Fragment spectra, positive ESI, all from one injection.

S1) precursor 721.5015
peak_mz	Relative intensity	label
184.0754	54
507.4370	34
549.4890	999	C35H65O4+
704.5034	35
Annotation: Best ion formula, uncertain: C38H74O10P+. Observed at 318 s.

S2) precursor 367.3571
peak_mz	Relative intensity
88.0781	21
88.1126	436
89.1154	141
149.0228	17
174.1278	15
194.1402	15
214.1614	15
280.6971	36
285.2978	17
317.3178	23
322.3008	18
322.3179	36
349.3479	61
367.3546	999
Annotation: Best ion formula, uncertain: C24H47O2+. Observed at 304 s.

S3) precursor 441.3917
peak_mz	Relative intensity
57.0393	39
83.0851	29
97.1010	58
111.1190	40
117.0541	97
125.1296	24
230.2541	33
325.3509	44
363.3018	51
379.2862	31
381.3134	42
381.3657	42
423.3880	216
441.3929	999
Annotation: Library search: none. Formula: undetermined. Low-mass fragments fit 117.0541 C5H9O3+, 97.1010 C7H13+, 83.0851 C6H11+. Observed at 322 s.

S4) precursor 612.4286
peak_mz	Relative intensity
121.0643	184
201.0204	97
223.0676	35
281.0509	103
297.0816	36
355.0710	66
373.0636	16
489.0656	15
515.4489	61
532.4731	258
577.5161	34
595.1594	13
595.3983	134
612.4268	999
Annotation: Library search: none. Formula: undetermined. Precursor loses NH3 to 595.3983, SO3 to 532.4731. Observed at 313 s.

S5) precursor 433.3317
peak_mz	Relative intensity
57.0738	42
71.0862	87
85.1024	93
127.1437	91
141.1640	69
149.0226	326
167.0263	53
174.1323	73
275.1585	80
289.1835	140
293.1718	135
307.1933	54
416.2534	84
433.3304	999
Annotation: Best ion formula, uncertain: C27H45O4+. This spectrum alone may not be enough to confirm it. Observed at 301 s.

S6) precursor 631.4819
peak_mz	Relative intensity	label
206.1900	439	C14H24N+
308.2957	34
472.4521	999	C32H58NO+
490.4605	432	C32H60NO2+
613.4703	673	C34H66N2O5P+
631.4818	888	C34H68N2O6P+ (precursor)
Annotation: Probably PE-Cer 32:2;O2, C34H67N2O6P, as [M+H]+. Observed at 304 s.

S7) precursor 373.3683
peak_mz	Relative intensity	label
57.0358	160
57.0718	54
71.0870	93
75.0451	178	C3H7O2+
85.1022	57	C6H13+
93.0541	211	C3H9O3+
97.1008	15	C7H13+
99.1163	29	C7H15+
127.1477	15	C9H19+
281.3176	17	C20H41+
311.3291	14	C21H43O+
355.3547	85	C23H47O2+
356.1066	15
373.3674	999	C23H49O3+ (precursor)
Annotation: A weak lead: MG O-20:0, C23H48O3, [M+H]+. Observed at 317 s.

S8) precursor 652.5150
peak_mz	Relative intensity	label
206.1895	381	C14H24N+
472.4505	376	C32H58NO+
474.4759	12
490.4606	79	C32H60NO2+
634.4595	12
650.4282	12
652.5155	999	C38H70NO7+ (precursor)
Annotation: Probably HexCer 32:2;O2, C38H71NO8, as [M+H-H2O]+. Observed at 317 s.

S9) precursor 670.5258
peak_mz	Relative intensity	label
206.1886	309	C14H24N+
472.4519	384	C32H58NO+
490.4610	58	C32H60NO2+
652.5170	999	C38H70NO7+
670.5251	251	C38H72NO8+ (precursor)
Annotation: A weak lead: HexCer 32:2;O2, C38H71NO8, [M+H]+. Observed at 318 s.

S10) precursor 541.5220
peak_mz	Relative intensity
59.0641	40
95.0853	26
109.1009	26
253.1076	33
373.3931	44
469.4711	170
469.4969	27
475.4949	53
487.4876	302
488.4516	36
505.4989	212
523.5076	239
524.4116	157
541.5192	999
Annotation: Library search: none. Tentative formulas, best first: C34H69O4+ 0.67. If right, neutral C34H68O4, [M+H]+. Assuming C34H69O4+: assigned ions: 523.5076 C34H67O3+, 505.4989 C34H65O2+, 487.4876 C34H63O+, 469.4969 C31H65O2+, 109.1009 C8H13+, 95.0853 C7H11+. Precursor loses H2O to 523.5076, 2 H2O to 505.4989, 3 H2O to 487.4876. Observed at 323 s.

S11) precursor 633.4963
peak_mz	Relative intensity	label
208.2057	119	C14H26N+
308.2950	86	C20H38NO+
474.4676	450	C32H60NO+
492.4777	999	C32H62NO2+
572.4456	75	C32H63NO5P+
615.4883	211	C34H68N2O5P+
633.4976	416	C34H70N2O6P+ (precursor)
Annotation: Probably PE-Cer 32:1;O2, C34H69N2O6P, as [M+H]+. Observed at 320 s.

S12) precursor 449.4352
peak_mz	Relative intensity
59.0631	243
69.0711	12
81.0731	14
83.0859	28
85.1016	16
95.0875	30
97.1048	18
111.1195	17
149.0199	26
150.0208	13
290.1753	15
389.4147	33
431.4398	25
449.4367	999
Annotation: The ion is C30H57O2+. Another ion of the same compound would help confirm this. Observed at 322 s.

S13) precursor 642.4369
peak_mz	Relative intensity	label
105.0700	106	C8H9+
385.2939	56	C22H41O5+
505.3474	71
625.4081	999	C38H57O7+
642.4376	588	C38H60NO7+ (precursor)
Annotation: Best ion formula, uncertain: C38H60NO7+. Observed at 300 s.
Ranked candidates for C38H56O7 [M+NH4]+: 10% CCCCCCCCCCCCCCCC(=O)OCC(O)C1OC(c2ccc(C)cc2)OC2COC(c3ccc(C)cc3)OC21 (in silico); 90% other

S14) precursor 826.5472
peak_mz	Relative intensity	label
549.4874	999	C35H65O4+
809.5205	165	C41H78O13P+
826.5451	253	C41H81NO13P+ (precursor)
Annotation: Probably PI 32:1, C41H77O13P, as [M+NH4]+. Observed at 303 s.

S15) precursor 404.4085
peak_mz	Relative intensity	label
67.0555	43
83.0878	38
95.0862	39
97.1005	45	C7H13+
109.1035	49
111.1175	35
123.1163	56	C9H15+
327.2509	39
333.3551	158
351.3614	267	C24H47O+
369.3718	999	C24H49O2+
387.3006	42
387.3847	181	C24H51O3+
404.4099	722	C24H54NO3+ (precursor)
Annotation: C24H54NO3+; most likely C24H50O3 as [M+NH4]+. No structure assigned. Observed at 319 s.
Ranked candidates for C24H50O3 [M+NH4]+: 5% CCCCCCCCCCCCCCCCCCCCCC(O)C(O)CO (in silico); 3% OCCCCCCCCCCCCCCCCCCCCCCC(O)CO (in silico); 3% 18,20-dimethyldocosane-1,19,21-triol, CC(O)C(C)C(O)C(C)CCCCCCCCCCCCCCCCCO; 89% other

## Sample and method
Sample origin: Aedes albopictus
This injection: time: 11 days post-oviposition; method: QTOF positive mode; treatment: long day photoperiod (16h light:8h dark), non-diapause; material: eggs
Dataset: Metabolomics Workbench ST000722 - GNPS - Metabolomics of Diapause in Aedes albopictus
Repository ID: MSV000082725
